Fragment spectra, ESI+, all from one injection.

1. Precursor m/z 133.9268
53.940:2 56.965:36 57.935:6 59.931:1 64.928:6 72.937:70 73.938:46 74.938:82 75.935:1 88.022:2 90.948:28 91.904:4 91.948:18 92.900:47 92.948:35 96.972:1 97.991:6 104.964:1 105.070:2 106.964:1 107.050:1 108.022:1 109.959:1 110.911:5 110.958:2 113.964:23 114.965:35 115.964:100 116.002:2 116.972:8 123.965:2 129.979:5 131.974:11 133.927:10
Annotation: Likely inorganic or metal-containing ion. Estimated probability 0.80. tR 7.0 min.

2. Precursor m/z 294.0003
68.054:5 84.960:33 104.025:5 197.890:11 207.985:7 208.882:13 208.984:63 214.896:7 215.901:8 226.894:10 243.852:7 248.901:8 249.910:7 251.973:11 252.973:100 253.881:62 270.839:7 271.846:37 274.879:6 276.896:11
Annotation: Likely inorganic or metal-containing ion. Estimated probability 0.80. tR 7.2 min.

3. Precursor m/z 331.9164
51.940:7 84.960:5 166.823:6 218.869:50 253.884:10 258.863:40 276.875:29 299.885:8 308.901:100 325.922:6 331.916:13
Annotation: Likely inorganic or metal-containing ion. Estimated probability 0.80. tR 7.1 min.

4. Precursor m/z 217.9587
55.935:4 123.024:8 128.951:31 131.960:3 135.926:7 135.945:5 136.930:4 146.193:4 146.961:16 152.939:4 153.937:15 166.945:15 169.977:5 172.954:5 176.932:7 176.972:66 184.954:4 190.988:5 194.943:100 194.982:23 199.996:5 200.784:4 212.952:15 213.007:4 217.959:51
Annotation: Likely inorganic or metal-containing ion. Estimated probability 0.80. tR 6.8 min.

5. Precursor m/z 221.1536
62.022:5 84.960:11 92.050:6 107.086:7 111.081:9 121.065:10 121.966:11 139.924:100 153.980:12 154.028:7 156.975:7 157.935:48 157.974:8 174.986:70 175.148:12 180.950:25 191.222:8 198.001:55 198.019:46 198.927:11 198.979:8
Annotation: Mass differences fit CH2O2 to 175.148. Ion formula probably C14H21O2+. The call may need more than this one scan. Much of the strong signal is not assigned to this ion. tR 7.2 min.

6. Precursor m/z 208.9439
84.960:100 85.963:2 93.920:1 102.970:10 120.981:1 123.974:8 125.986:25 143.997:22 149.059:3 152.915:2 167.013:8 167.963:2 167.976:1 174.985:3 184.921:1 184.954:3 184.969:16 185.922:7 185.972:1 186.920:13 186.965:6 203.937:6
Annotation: Likely inorganic or metal-containing ion. Estimated probability 0.80. tR 6.9 min.

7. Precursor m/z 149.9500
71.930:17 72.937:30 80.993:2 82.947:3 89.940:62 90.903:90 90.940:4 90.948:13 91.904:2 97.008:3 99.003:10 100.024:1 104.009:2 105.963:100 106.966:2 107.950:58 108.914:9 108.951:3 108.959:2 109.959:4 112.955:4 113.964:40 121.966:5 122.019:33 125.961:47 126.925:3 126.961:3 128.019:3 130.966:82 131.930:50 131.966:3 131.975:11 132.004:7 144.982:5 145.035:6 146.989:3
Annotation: Likely inorganic or metal-containing ion. Estimated probability 0.80. tR 7.0 min.

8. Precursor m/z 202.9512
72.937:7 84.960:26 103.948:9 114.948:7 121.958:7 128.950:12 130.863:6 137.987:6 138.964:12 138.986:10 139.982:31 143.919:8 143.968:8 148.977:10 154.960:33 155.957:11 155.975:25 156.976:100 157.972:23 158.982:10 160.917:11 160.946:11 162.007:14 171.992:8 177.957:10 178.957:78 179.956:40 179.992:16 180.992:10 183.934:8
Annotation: Likely inorganic or metal-containing ion. Estimated probability 0.65. tR 6.8 min.

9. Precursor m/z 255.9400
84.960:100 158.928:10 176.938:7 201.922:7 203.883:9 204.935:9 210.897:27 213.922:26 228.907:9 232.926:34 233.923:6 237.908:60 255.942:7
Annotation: Likely inorganic or metal-containing ion. Estimated probability 0.80. tR 7.3 min.

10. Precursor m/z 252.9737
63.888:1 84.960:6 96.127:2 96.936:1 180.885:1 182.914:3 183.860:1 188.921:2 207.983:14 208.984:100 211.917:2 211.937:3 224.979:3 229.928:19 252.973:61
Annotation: Likely inorganic or metal-containing ion. Estimated probability 0.80. tR 7.2 min.

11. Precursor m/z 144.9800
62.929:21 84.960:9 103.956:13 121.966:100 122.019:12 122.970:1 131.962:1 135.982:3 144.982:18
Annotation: Likely inorganic or metal-containing ion. Estimated probability 0.80. tR 7.1 min.

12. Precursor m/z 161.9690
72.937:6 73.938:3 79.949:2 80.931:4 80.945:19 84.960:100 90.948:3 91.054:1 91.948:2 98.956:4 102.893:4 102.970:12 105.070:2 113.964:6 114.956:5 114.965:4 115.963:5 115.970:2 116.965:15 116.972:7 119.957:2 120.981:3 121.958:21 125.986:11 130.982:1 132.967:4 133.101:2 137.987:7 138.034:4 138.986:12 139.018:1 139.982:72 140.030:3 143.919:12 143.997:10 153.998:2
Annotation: Likely inorganic or metal-containing ion. Estimated probability 0.80. tR 7.1 min.

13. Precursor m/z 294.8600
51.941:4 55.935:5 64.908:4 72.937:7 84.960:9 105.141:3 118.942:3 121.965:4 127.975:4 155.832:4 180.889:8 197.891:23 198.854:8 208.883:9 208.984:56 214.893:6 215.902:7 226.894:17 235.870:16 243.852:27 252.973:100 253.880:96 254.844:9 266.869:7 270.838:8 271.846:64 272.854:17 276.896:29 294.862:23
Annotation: Likely inorganic or metal-containing ion. Estimated probability 0.80. tR 6.8 min.

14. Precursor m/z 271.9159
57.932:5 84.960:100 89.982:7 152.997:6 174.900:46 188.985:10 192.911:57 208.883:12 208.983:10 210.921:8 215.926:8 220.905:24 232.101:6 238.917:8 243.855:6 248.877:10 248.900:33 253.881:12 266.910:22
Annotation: Likely inorganic or metal-containing ion. Estimated probability 0.80. tR 7.2 min.

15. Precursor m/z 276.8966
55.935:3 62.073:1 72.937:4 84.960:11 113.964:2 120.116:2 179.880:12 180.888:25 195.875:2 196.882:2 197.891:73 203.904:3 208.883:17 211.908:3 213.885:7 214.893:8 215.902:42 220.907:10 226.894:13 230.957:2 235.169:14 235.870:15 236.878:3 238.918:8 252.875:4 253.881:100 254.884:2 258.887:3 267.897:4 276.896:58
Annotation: Likely inorganic or metal-containing ion. Estimated probability 0.80. tR 6.9 min.

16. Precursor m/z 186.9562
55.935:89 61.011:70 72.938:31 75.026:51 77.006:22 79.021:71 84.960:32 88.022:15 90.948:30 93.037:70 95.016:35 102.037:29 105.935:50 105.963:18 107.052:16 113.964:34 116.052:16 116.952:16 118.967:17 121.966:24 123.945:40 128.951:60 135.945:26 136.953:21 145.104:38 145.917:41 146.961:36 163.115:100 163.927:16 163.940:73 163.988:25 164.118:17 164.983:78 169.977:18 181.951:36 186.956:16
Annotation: Likely inorganic or metal-containing ion. Estimated probability 0.80. tR 7.1 min.

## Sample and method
Mass spectrometer: Q Exactive
Run type: blank
Method: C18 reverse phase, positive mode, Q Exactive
Study: ONR Primary - plasma
